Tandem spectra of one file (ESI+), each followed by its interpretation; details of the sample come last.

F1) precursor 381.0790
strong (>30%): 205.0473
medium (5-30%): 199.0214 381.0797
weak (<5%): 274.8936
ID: Ion formula probably C15H18NaO10+. (p = 0.82). RT = 57 s.
Peaks:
m/z 199.0214 C6H8NaO6+
m/z 205.0473 C9H10NaO4+
m/z 381.0797 C15H18NaO10+ precursor
Candidates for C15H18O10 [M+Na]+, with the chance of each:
CC(C(=O)O)c1ccc(O)cc1OC1OC(C(=O)O)C(O)C(O)C1O: 0.08
COc1cc(C2CO2)cc(O)c1OC1OC(C(=O)O)C(O)C(O)C1O (in silico): 0.03
none of these: 0.89

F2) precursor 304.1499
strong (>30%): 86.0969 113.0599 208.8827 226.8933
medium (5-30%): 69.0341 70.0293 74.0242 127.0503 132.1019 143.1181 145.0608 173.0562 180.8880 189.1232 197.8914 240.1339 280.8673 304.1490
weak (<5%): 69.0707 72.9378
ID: Ion formula probably C12H22N3O6+. (p = 0.68). RT = 59 s.
Peaks:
m/z 69.0341 C4H5O+
m/z 70.0293 C3H4NO+
m/z 74.0242 C2H4NO2+
m/z 86.0969 C5H12N+
m/z 113.0599 C6H9O2+
m/z 127.0503 C5H7N2O2+
m/z 132.1019 C6H14NO2+
m/z 143.1181 C7H15N2O+
m/z 145.0608 C5H9N2O3+
m/z 173.0562 C6H9N2O4+
m/z 189.1232 C8H17N2O3+
m/z 240.1339 C11H18N3O3+ (loss of CH2O2 + H2O)
m/z 304.1490 C12H22N3O6+ precursor
Candidates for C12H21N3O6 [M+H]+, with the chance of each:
Asp-Gly-Leu, CC(C)CC(NC(=O)CNC(=O)C(N)CC(=O)O)C(=O)O: 0.11
Gly-Asp-Leu, CC(C)CC(NC(=O)C(CC(=O)O)NC(=O)CN)C(=O)O: 0.07
Gly-Asp-Ile, CCC(C)C(NC(=O)C(CC(=O)O)NC(=O)CN)C(=O)O: 0.06
none of these: 0.76

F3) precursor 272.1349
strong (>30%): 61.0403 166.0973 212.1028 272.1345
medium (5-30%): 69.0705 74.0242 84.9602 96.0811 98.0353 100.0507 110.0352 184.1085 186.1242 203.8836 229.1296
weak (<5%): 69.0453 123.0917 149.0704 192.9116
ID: Likely formula C10H17N5O4 ([M+H]+, ion C10H18N5O4+). (p = 0.85). RT = 61 s.
Peaks:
m/z 69.0705 C5H9+
m/z 74.0242 C2H4NO2+
m/z 96.0811 C6H10N+
m/z 98.0353 C3H4N3O+
m/z 100.0507 C3H6N3O+
m/z 110.0352 C4H4N3O+
m/z 166.0973 C8H12N3O+
m/z 184.1085 C8H14N3O2+ (loss of C2H4N2O2)
m/z 186.1242 C8H16N3O2+ (loss of C2H2N2O2)
m/z 212.1028 C9H14N3O3+ (loss of CH4N2O)
m/z 229.1296 C9H17N4O3+ (loss of HNCO)
m/z 272.1345 C10H18N5O4+ precursor

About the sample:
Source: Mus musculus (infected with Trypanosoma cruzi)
Acquired on: Q Exactive
Study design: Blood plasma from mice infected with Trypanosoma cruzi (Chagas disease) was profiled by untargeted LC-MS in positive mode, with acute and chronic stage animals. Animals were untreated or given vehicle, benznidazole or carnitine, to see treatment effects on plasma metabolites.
Sample: latitude and longitude as deposited: 35.19 N, 97.44 W; material: blood plasma; treatment: carnitine; method: polar C18, positive mode, Q Exactive; health: acute Chagas disease; extract: methanol (100%)
Dataset: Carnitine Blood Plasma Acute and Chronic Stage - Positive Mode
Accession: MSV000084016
